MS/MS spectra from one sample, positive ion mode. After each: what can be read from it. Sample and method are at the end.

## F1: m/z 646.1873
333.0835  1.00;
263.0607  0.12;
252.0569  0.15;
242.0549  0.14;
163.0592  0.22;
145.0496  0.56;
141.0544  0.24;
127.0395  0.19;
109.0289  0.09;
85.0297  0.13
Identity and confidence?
Fragments with one fitting formula: 127.0395 C6H7O3+, 109.0289 C6H5O2+. Formula: undetermined. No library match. Eluted at 0.5 min.

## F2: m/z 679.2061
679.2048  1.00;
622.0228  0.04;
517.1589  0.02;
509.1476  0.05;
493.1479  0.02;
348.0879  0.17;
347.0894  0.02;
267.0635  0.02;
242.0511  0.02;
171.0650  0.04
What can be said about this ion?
Ion formula probably C26H40NaO19+. Another ion of the same compound would help confirm this. Eluted at 0.5 min.

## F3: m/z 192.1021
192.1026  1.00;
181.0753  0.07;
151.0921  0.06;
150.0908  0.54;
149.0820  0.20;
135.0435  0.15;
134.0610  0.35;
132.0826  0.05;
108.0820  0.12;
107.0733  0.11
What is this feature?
Composition C11H14NO2+; not identified further. A better scan would help confirm this. Eluted at 2.7 min.

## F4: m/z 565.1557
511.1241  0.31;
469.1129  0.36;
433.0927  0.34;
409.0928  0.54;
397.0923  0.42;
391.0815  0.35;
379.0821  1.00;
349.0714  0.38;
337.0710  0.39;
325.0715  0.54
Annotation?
Composition C26H29O14+; not identified further. Eluted at 3.5 min.

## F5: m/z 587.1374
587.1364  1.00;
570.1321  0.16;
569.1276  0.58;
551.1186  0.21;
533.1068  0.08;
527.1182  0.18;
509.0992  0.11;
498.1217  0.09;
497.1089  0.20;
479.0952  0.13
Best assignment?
Likely Schaftoside, O=c1cc(-c2ccc(O)cc2)oc2c(C3OCC(O)C(O)C3O)c(O)c(C3OC(CO)C(O)C(O)C3O)c(O)c12 or a close isomer (C26H28O14, [M+Na]+). Likely class: Flavonoids. Estimated probability 0.73. Eluted at 3.5 min.
Candidates for C26H28O14 [M+Na]+, with the chance of each: Schaftoside, O=c1cc(-c2ccc(O)cc2)oc2c(C3OCC(O)C(O)C3O)c(O)c(C3OC(CO)C(O)C(O)C3O)c(O)c12: 0.36; Isoschaftoside, O=c1cc(-c2ccc(O)cc2)oc2c(C3OC(CO)C(O)C(O)C3O)c(O)c(C3OCC(O)C(O)C3O)c(O)c12: 0.15; Apigenin 6-C-glucoside 8-C-arabinoside, O=c1cc(-c2ccc(O)cc2)oc2c(C3OC(CO)C(O)C3O)c(O)c(C3OC(CO)C(O)C(O)C3O)c(O)c12: 0.11; COc1ccc(-c2cc(=O)c3c(O)c(C4OCC(O)C(O)C4O)c(O)c(C4OCC(O)C(O)C4O)c3o2)cc1O: 0.05; O=c1cc(-c2ccc(O)cc2)oc2c(C3OC(CO)C(O)C(O)C3O)c(O)c(C3OC(CO)C(O)C3O)c(O)c12: 0.03; none of these: 0.30
Fragment ions: 587.1364 C26H28NaO14+ precursor; 569.1276 C26H26NaO13+ loss of H2O; 527.1182 C24H24NaO12+ loss of C2H4O2; 479.0952 C23H20NaO10+

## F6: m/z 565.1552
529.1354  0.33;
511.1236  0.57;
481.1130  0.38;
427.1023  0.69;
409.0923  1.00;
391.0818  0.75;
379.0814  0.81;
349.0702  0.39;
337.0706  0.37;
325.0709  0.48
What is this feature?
Composition C26H29O14+; not identified further. Eluted at 3.6 min.

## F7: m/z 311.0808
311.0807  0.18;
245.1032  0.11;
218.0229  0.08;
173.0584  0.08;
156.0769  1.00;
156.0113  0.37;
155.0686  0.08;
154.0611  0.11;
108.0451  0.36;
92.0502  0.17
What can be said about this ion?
Likely Sulfadimethoxine, COc1cc(NS(=O)(=O)c2ccc(N)cc2)nc(OC)n1 (C12H14N4O4S, [M+H]+). Likely class: Benzene and substituted derivatives. Estimated probability 0.79. Eluted at 4.4 min.
Candidates for C12H14N4O4S [M+H]+, with the chance of each: Sulfadimethoxine, COc1cc(NS(=O)(=O)c2ccc(N)cc2)nc(OC)n1: 0.79; sulphamoprine, COc1cc(OC)nc(NS(=O)(=O)c2ccc(N)cc2)n1: 0.09; Sulfadoxine, COc1ncnc(NS(=O)(=O)c2ccc(N)cc2)c1OC: 0.05; none of these: 0.07
Fragment ions: 311.0807 C12H15N4O4S+ precursor; 156.0769 C6H10N3O2+ (*Nc1cc(OC)nc(OC)n1); 156.0113 C6H6NO2S+ (*S(=O)(=O)c1ccc(N)cc1); 154.0611 C6H8N3O2+ (*Nc1cc(OC)nc(OC)n1); 108.0451 C6H6NO+; 92.0502 C6H6N+ (*c1ccc(N)cc1)

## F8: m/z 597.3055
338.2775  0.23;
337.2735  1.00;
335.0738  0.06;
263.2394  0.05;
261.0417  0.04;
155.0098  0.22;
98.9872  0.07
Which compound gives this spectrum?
Composition C27H50O12P+; not identified further. A better scan would help confirm this. Eluted at 6.6 min.

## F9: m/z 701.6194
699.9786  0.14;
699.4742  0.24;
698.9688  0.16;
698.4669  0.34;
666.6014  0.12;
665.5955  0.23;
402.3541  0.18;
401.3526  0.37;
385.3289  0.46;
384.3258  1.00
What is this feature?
Ion formula probably C44H81N2O4+. A better scan would help confirm this. Eluted at 9.6 min.

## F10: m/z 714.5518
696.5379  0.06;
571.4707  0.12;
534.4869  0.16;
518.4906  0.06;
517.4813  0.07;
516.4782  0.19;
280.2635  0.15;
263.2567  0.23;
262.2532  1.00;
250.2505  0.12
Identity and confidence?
Ion formula probably C40H76NO9+. Another ion of the same compound would help confirm this. Estimated probability 0.52. Eluted at 10.0 min.
Fragment ions: 516.4782 C34H62NO2+; 262.2532 C18H32N+

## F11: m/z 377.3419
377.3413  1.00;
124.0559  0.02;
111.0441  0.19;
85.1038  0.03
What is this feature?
Likely 5-Nonadecylresorcinol, CCCCCCCCCCCCCCCCCCCc1cc(O)cc(O)c1 or a close isomer (C25H44O2, [M+H]+). Estimated probability 0.75. Eluted at 10.1 min.
Candidates for C25H44O2 [M+H]+, with the chance of each: 5-Nonadecylresorcinol, CCCCCCCCCCCCCCCCCCCc1cc(O)cc(O)c1: 0.75; none of these: 0.25
Fragment ions: 377.3413 C25H45O2+ precursor; 111.0441 C6H7O2+

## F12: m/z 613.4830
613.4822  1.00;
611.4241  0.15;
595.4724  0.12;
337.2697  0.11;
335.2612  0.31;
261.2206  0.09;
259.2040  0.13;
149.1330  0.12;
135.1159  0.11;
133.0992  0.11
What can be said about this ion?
Composition C39H65O5+; not identified further. A better scan would help confirm this. Eluted at 10.2 min.

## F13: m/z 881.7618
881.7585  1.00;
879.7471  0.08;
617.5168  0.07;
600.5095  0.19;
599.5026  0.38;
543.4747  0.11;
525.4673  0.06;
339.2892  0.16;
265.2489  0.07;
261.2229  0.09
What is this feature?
Ion formula probably C57H101O6+. A better scan would help confirm this. Eluted at 10.4 min.

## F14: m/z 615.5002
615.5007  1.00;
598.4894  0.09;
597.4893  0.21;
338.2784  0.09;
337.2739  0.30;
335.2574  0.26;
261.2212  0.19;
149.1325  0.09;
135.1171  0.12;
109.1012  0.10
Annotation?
Composition C39H67O5+; not identified further. A better scan would help confirm this. Eluted at 10.5 min.

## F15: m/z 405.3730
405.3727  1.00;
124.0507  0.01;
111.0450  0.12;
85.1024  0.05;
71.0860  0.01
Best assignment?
Tentatively 5-henicosylbenzene-1,3-diol, CCCCCCCCCCCCCCCCCCCCCc1cc(O)cc(O)c1 or a related isomer (C27H48O2, [M+H]+). Estimated probability 0.55. Eluted at 10.6 min.
Candidates for C27H48O2 [M+H]+, with the chance of each: 5-henicosylbenzene-1,3-diol, CCCCCCCCCCCCCCCCCCCCCc1cc(O)cc(O)c1: 0.55; 4-henicosoxyphenol, CCCCCCCCCCCCCCCCCCCCCOc1ccc(O)cc1: 0.04; 3-henicosoxyphenol, CCCCCCCCCCCCCCCCCCCCCOc1cccc(O)c1: 0.03; none of these: 0.38
Fragment ions: 405.3727 C27H49O2+ precursor; 111.0450 C6H7O2+; 85.1024 C6H13+; 71.0860 C5H11+

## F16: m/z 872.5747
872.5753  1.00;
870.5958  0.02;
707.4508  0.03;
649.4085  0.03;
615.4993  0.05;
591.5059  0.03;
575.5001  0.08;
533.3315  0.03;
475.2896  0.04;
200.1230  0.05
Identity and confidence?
Formula: undetermined. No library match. Eluted at 10.9 min.

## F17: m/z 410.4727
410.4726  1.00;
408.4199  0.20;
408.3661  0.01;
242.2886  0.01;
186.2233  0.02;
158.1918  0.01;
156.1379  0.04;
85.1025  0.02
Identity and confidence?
Ion formula probably C28H60N+. A better scan would help confirm this. Eluted at 11.0 min.

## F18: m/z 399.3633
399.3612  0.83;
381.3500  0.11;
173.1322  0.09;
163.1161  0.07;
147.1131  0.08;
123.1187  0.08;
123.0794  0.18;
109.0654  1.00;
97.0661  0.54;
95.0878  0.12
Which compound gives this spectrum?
Fragments with one fitting formula: 147.1131 C6H15N2O2+, 109.0654 C7H9O+. Formula: undetermined. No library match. Eluted at 11.0 min.

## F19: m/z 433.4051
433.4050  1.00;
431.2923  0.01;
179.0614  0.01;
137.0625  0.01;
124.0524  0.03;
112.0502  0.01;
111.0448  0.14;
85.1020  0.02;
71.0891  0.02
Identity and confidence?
Tentatively 5-Tricosyl-1,3-benzenediol, CCCCCCCCCCCCCCCCCCCCCCCc1cc(O)cc(O)c1 or a related isomer (C29H52O2, [M+H]+). Estimated probability 0.62. Eluted at 11.1 min.
Candidates for C29H52O2 [M+H]+, with the chance of each: 5-Tricosyl-1,3-benzenediol, CCCCCCCCCCCCCCCCCCCCCCCc1cc(O)cc(O)c1: 0.62; 4-tricosylbenzene-1,3-diol, CCCCCCCCCCCCCCCCCCCCCCCc1ccc(O)cc1O: 0.09; none of these: 0.29
Fragment ions: 433.4050 C29H53O2+ precursor; 124.0524 C7H8O2+•; 111.0448 C6H7O2+; 85.1020 C6H13+

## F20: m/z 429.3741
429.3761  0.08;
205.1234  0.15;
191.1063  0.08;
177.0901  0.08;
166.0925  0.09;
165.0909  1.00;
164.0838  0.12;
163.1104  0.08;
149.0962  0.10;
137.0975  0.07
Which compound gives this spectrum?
Ion formula probably C29H49O2+. A better scan would help confirm this. Estimated probability 0.89. Eluted at 11.2 min.
Fragment ions: 429.3761 C29H49O2+ precursor; 205.1234 C13H17O2+; 165.0909 C10H13O2+; 164.0838 C10H12O2+•; 149.0962 C10H13O+; 137.0975 C9H13O+

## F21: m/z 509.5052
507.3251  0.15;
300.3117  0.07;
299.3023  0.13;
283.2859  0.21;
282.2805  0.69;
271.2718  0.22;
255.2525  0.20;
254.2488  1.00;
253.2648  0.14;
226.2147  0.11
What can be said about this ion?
Candidate ion formulas, none certain: C32H65N2O2+, score 0.12. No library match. Eluted at 11.2 min.

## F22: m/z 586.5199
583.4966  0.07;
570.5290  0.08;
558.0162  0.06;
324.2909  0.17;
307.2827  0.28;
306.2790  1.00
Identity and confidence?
Likely formula C38H67NO3 ([M+H]+, ion C38H68NO3+). Eluted at 11.4 min.

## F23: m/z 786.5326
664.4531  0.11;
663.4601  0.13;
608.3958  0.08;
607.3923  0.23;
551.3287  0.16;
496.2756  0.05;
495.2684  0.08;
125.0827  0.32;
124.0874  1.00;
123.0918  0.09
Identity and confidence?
Fragments with one fitting formula: 125.0827 C5H9N4+, 124.0874 C6H10N3+, 123.0918 C7H11N2+. Formula: undetermined. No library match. Eluted at 11.9 min.

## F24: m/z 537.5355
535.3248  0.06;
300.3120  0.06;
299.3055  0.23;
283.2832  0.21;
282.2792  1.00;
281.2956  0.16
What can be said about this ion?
Composition C34H69N2O2+; not identified further. Eluted at 11.9 min.

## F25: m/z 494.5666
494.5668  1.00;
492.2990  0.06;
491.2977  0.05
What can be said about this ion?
Composition C34H72N+; not identified further. A better scan would help confirm this. Eluted at 12.1 min.

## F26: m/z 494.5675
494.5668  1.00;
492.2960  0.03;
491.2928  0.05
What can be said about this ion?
Ion formula probably C34H72N+. A better scan would help confirm this. Eluted at 12.3 min.

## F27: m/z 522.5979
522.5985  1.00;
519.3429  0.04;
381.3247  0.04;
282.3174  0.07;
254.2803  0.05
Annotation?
Composition C36H76N+; not identified further. A better scan would help confirm this. Eluted at 12.7 min.

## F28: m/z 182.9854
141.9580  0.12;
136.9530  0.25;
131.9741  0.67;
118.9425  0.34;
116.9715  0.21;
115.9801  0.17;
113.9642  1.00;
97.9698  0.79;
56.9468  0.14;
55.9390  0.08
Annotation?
Likely inorganic or metal-containing ion. Estimated probability 0.80. Eluted at 13.4 min.

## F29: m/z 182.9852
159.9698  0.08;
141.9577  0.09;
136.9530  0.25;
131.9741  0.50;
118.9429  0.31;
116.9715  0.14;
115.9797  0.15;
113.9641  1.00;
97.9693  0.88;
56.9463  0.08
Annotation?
Likely inorganic or metal-containing ion. Estimated probability 0.80. Eluted at 13.4 min.

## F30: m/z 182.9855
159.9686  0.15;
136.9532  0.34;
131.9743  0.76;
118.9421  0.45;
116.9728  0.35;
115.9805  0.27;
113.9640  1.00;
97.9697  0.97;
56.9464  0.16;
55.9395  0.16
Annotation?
Likely inorganic or metal-containing ion. Estimated probability 0.80. Eluted at 13.5 min.

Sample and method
Source given for the study: food metagenome
Instrument: maXis
Preparation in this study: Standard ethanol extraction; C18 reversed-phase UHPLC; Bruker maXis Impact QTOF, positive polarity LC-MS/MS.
Sample: extract: ethanol; material: white wheat berry; method: C18 RP-UHPLC, positive mode, maXis Impact
Dataset: GFOP - Food - Plate11 grain nut
Tags: Global FoodOmics, GFOP, food, grain, nut, metabolome
Repository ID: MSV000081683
